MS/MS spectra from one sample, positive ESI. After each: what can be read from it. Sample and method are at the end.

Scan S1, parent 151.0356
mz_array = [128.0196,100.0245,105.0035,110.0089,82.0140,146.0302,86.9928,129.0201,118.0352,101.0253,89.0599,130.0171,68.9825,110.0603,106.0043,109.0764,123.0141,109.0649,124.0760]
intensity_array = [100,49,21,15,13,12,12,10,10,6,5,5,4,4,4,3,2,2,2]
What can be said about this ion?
Likely magnesium adduct ion: MgC5H7N2O2+. Confidence 0.79. tR 4.4 min.

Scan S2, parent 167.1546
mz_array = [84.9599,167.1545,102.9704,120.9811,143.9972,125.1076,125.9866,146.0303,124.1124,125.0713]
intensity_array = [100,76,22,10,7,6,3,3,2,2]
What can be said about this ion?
Ion formula probably C10H19N2+. The call may need more than this one scan. Much of the strong signal is not assigned to this ion. tR 4.4 min.

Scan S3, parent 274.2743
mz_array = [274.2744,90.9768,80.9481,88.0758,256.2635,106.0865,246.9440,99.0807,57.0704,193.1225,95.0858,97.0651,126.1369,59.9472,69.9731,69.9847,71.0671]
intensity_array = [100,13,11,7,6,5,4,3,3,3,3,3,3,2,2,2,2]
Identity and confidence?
The ion is C16H36NO2+. tR 4.3 min.

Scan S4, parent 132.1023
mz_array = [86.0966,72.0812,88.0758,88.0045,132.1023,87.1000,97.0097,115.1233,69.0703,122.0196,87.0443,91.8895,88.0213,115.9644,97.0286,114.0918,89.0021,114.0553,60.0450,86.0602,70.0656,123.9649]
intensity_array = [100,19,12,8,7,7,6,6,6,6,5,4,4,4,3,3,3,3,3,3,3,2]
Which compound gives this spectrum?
[M+H]+ of C6H13NO2; a weak lead is Leucine, CC(C)CC(N)C(=O)O or something close to it. Class: Carboxylic acids and derivatives. Confidence 0.68. tR 4.5 min.
Structure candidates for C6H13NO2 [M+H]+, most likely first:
  Leucine, CC(C)CC(N)C(=O)O 0.68
  Isoleucine, CCC(C)C(N)C(=O)O 0.05
  not listed 0.27
Peak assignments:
  132.1023: C6H14NO2+ precursor
  88.0758: C4H10NO+ loss of C2H4O
  87.0443: C4H7O2+ loss of C2H7N
  86.0966: C5H12N+ loss of CH2O2
  72.0812: C4H10N+ loss of C2H4O2
  69.0703: C5H9+ loss of CH5NO2

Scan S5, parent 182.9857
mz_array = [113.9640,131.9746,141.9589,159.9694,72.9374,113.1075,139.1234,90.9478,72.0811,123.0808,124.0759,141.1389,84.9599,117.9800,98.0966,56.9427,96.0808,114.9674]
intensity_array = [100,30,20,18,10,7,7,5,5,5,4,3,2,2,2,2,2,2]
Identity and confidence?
Likely inorganic or metal-containing ion. Confidence 0.80. tR 4.4 min.

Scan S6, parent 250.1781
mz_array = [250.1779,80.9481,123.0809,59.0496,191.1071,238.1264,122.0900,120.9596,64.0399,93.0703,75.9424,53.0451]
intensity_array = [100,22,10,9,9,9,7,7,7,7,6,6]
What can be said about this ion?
The ion is C13H25NNaO2+. Another ion of the same compound would help confirm this. tR 4.3 min.

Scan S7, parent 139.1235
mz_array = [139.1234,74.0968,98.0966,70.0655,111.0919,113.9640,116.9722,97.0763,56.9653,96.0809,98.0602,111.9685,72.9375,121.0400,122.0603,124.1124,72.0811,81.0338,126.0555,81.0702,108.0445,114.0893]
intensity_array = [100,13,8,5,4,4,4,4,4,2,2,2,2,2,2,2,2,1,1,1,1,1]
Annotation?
Ion formula probably C8H15N2+. The call may need more than this one scan. Confidence 0.72. tR 4.3 min.
Peak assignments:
  139.1234: C8H15N2+ precursor
  111.0919: C6H11N2+ loss of C2H4
  98.0966: C6H12N+ loss of C2H3N
  97.0763: C5H9N2+ loss of C3H6
  96.0809: C6H10N+ loss of C2H5N
  81.0702: C6H9+ loss of C2H6N2
  74.0968: C4H12N+ loss of C4H3N
  72.0811: C4H10N+ loss of C4H5N
  70.0655: C4H8N+ loss of C4H7N

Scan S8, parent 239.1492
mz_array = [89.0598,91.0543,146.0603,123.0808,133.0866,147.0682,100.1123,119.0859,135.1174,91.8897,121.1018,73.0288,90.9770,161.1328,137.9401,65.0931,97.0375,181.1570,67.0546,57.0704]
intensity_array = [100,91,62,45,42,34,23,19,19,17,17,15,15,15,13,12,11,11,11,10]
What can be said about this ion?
Tentatively pentaethylene glycol, OCCOCCOCCOCCOCCO (C10H22O6, [M+H]+). Class: Organooxygen compounds. Confidence 0.68. tR 4.5 min.
Structure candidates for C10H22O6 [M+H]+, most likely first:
  pentaethylene glycol, OCCOCCOCCOCCOCCO 0.68
  not listed 0.32
Peak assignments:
  133.0866: C6H13O3+
  123.0808: C8H11O+
  121.1018: C9H13+
  119.0859: C9H11+
  91.0543: C7H7+
  89.0598: C4H9O2+
  73.0288: C3H5O2+
  67.0546: C5H7+
  57.0704: C4H9+

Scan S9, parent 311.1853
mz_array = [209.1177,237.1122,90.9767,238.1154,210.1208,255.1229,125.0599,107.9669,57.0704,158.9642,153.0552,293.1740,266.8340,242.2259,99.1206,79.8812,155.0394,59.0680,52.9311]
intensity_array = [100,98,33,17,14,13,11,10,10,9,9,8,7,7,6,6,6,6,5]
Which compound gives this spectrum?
C17H27O5+; most likely C17H26O5 as [M+H]+. No structure assigned. This scan alone may not settle the call. Confidence 0.82. tR 4.5 min.
Peak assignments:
  255.1229: C13H19O5+ loss of C4H8
  237.1122: C13H17O4+ loss of C4H10O
  209.1177: C12H17O3+
  153.0552: C8H9O3+
  125.0599: C7H9O2+
  57.0704: C4H9+

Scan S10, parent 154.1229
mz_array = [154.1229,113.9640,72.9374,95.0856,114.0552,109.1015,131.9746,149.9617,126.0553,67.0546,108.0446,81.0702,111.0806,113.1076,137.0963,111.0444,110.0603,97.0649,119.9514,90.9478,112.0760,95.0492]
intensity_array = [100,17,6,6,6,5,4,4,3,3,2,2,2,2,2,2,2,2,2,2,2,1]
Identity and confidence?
The ion is C9H16NO+. This scan alone may not settle the call. tR 4.4 min.

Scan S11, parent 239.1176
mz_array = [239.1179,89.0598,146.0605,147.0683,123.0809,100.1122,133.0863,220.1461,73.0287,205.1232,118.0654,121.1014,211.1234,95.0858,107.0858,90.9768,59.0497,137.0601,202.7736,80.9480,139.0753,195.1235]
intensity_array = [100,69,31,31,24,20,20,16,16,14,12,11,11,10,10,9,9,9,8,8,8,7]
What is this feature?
Ion formula probably C15H15N2O+. This scan alone may not settle the call. tR 4.4 min.

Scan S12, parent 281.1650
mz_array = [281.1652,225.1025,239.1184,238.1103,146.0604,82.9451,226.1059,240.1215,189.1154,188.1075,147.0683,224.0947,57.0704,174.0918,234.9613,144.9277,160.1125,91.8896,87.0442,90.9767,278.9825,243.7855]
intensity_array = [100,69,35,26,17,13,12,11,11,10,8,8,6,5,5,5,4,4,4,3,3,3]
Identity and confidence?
Ion formula probably C18H21N2O+. Confidence 0.73. tR 4.4 min.
Peak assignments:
  281.1652: C18H21N2O+ precursor
  239.1184: C15H15N2O+ loss of C3H6
  238.1103: C15H14N2O+•
  225.1025: C14H13N2O+ loss of C4H8
  224.0947: C14H12N2O+•
  189.1154: C12H15NO+•
  188.1075: C12H14NO+ loss of C6H7N
  174.0918: C11H12NO+
  160.1125: C11H14N+
  147.0683: C9H9NO+•
  146.0604: C9H8NO+
  57.0704: C4H9+

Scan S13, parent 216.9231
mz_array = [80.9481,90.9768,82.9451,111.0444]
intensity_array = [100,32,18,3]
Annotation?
Likely salt cluster ion: C2O2ClF3Na3+. Confidence 0.97. tR 4.4 min.

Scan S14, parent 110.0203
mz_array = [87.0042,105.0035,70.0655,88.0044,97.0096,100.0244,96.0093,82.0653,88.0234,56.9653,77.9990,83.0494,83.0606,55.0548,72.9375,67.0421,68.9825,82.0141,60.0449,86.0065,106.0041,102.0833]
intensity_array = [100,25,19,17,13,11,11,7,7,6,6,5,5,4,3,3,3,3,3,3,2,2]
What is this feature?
Likely magnesium adduct ion: MgC2H4N3O+. Confidence 0.91. tR 4.4 min.

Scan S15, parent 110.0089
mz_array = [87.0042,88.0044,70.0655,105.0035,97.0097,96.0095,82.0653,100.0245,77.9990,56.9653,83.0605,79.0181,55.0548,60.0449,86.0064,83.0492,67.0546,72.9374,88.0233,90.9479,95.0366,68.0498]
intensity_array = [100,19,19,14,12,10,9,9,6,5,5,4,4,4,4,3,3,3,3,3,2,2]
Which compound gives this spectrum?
Likely magnesium adduct ion: MgC3H4NO2+. Confidence 0.94. tR 4.5 min.

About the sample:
Mass spectrometer: Q Exactive
Run details: run type: blank
Title: IBD Stool Samples Metabolomics
